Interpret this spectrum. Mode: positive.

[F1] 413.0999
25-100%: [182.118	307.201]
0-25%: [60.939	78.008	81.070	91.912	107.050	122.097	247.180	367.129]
By mass alone: 122.097 C8H12N+, 107.050 C7H7O+. No confident formula. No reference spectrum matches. Retention 3.3 min.

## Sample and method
Species: Rattus norvegicus
MS platform: Q Exactive
Preparation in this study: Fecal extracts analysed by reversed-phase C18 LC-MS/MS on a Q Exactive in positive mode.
Run details: setting: chronic disruption of rhythms; material: feces; treatment: control diet
Study: ONR Primary - Rat - fecal
